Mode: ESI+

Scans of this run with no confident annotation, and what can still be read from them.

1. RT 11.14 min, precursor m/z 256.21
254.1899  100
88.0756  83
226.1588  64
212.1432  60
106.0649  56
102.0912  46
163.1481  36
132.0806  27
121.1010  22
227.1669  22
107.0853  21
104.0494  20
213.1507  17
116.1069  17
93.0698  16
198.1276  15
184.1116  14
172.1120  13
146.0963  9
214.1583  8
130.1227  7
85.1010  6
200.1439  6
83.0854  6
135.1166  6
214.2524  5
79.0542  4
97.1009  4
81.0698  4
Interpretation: By mass alone: 85.1010 C6H13+, 83.0854 C6H11+.

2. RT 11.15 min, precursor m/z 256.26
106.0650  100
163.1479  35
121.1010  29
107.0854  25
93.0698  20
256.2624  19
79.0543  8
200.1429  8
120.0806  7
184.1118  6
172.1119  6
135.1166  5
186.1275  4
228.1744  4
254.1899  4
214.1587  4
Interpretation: No confident match or formula.

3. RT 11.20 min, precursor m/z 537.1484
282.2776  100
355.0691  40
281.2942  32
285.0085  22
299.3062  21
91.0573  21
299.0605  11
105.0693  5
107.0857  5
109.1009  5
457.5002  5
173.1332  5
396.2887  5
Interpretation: Likely siloxane background ion.

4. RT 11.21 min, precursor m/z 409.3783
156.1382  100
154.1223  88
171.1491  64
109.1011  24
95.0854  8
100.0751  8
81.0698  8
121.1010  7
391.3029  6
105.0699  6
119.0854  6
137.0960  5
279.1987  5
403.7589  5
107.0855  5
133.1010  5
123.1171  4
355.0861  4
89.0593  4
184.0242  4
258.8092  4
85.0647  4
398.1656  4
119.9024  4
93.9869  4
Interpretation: By mass alone: 156.1382 C9H18NO+, 121.1010 C9H13+, 119.0854 C9H11+, 109.1011 C8H13+, 107.0855 C8H11+, 105.0699 C8H9+, 95.0854 C7H11+, 81.0698 C6H9+.

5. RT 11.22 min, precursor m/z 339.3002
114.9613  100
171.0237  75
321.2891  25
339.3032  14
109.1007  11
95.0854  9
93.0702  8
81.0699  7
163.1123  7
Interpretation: By mass alone: 109.1007 C8H13+, 95.0854 C7H11+, 93.0702 C7H9+, 81.0699 C6H9+.

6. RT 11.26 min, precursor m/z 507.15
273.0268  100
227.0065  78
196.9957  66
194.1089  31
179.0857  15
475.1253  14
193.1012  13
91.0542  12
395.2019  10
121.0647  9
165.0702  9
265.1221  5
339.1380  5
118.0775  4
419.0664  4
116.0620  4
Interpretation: By mass alone: 91.0542 C7H7+.

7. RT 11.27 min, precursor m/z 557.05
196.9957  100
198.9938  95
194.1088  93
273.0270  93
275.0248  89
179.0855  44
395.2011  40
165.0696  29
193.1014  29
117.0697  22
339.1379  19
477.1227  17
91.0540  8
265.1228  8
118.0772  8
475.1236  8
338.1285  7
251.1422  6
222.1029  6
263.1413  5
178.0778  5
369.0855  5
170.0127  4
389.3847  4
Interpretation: By mass alone: 117.0697 C9H9+, 91.0540 C7H7+.

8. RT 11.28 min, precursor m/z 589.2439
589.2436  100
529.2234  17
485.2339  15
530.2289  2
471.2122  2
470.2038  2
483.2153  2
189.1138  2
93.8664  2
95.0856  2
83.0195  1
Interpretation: By mass alone: 95.0856 C7H11+.

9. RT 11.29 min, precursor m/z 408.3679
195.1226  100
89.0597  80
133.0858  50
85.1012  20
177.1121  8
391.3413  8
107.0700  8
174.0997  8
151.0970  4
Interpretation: By mass alone: 107.0700 C4H11O3+, 89.0597 C4H9O2+, 85.1012 C6H13+.

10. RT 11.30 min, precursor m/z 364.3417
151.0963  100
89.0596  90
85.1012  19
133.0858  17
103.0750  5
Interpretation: By mass alone: 89.0596 C4H9O2+, 85.1012 C6H13+.

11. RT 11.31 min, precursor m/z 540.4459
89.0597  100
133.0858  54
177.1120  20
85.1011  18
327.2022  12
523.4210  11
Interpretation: By mass alone: 89.0597 C4H9O2+, 85.1011 C6H13+.

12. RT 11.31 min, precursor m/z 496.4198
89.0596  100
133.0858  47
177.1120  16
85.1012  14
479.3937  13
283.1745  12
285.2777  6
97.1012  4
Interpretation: By mass alone: 89.0596 C4H9O2+, 85.1012 C6H13+.

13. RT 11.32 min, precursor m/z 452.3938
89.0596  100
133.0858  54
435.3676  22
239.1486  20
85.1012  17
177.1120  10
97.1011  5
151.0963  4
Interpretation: By mass alone: 89.0596 C4H9O2+, 85.1012 C6H13+.

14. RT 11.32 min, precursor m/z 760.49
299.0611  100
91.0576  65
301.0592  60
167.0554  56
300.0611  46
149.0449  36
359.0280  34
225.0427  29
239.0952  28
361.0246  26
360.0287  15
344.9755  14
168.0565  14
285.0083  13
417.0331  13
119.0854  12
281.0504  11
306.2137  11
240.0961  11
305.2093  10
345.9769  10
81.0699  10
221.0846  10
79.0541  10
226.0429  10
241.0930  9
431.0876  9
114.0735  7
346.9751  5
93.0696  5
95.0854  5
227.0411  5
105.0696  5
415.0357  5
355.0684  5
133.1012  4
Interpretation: By mass alone: 119.0854 C9H11+, 95.0854 C7H11+, 93.0696 C7H9+, 81.0699 C6H9+, 79.0541 C6H7+.

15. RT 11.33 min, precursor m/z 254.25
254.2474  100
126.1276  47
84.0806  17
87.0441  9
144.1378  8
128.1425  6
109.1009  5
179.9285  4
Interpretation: No confident match or formula.
